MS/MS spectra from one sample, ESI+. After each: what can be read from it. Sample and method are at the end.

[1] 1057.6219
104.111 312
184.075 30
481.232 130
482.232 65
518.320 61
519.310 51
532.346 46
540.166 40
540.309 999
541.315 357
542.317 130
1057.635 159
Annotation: The ion is C52H96N2NaO14P2+. This ion alone may not settle the call. Much of the strong signal is not assigned to this ion. Eluted at 6.2 min.

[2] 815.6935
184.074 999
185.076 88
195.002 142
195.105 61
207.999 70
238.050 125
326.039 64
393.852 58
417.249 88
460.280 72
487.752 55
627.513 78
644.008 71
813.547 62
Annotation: Ion C47H96N2O6P+, likely [M+H]+ of C47H95N2O6P; structure open. Confidence 0.73. Eluted at 8.9 min.
Peak formulas, by exact mass: 207.999: C5H7NO6P+; 417.249: C20H38N2O5P+; 627.513: C37H72O5P+ (C10H24N2O lost)

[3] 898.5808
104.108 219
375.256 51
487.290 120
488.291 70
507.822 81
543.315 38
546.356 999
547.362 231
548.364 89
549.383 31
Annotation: Tentative composition C48H85NO12P+. Confidence 0.56. Eluted at 7.4 min.
Structure candidates for C48H84NO12P [M+H]+, most likely first: 0.12 CCCCCCCCC=CCC=CCC=CCCCC(=O)OC(COC(=O)CCCCC(=O)CC1C(O)CC(O)C1C=CC(O)CCCCC)COP(=O)([O-])OCC[N+](C)(C)C; 0.06 CCCCCC=CCC=CCC=CCCCCCCC(=O)OC(COC(=O)CCCCC(=O)CC1C(O)CC(O)C1C=CC(O)CCCCC)COP(=O)([O-])OCC[N+](C)(C)C; 0.82 other
Peak formulas, by exact mass: 487.290: C25H43O9+; 546.356: C28H53NO7P+

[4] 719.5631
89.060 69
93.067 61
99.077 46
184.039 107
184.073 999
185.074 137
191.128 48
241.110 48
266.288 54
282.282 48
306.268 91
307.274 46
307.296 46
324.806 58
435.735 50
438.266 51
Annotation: Tentative composition C39H80N2O7P+. This scan alone may not settle the call. Confidence 0.52. Eluted at 9.0 min.
Peak formulas, by exact mass: 184.039: C11H6NO2+; 184.073: C5H15NO4P+; 191.128: C9H19O4+

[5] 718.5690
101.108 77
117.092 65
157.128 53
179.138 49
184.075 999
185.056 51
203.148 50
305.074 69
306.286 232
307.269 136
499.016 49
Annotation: Probably PC O-32:1, C40H80NO7P, as [M+H]+. Confidence 0.72. Eluted at 9.3 min.
Peak formulas, by exact mass: 184.075: C12H10NO+; 185.056: C5H14O5P+

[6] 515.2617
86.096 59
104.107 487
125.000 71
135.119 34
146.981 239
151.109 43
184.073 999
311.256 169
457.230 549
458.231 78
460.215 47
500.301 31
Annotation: Low-mass fragments fit 104.107 C5H14NO+, 86.096 C5H12N+. Often a marker: 104.107 (choline); isomers are possible. Eluted at 6.2 min.

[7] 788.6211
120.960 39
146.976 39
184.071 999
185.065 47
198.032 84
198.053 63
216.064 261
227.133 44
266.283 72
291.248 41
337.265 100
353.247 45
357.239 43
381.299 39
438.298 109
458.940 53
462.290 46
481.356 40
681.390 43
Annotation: Probably PC 36:1, C44H86NO8P, as [M+H]+. This scan alone may not settle the call. Confidence 0.74. Eluted at 8.9 min.
Peak formulas, by exact mass: 184.071: C9H12O4+•; 198.032: C8H9NO3P+; 198.053: C5H13NO5P+; 266.283: C18H36N+; 438.298: C21H45NO6P+

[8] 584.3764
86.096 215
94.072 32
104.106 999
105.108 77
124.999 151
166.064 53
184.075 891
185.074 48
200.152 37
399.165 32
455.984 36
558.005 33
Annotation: Low-mass fragments fit 104.106 C5H14NO+, 86.096 C5H12N+. Often a marker: 104.106 (choline); isomers are possible. Eluted at 6.4 min.

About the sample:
Source: Mus musculus
MS platform: maXis
Run details: health: healthy; method: C18 reverse phase, ESI positive, maXis Impact HD; treatment: vehicle gavage; material: stomach; background: antibiotic treated (ampicillin, vancomycin, neomycin, metronidazole); extract: methanol-water (7:3)
Study: Antibiotic Mice All Tissue
MassIVE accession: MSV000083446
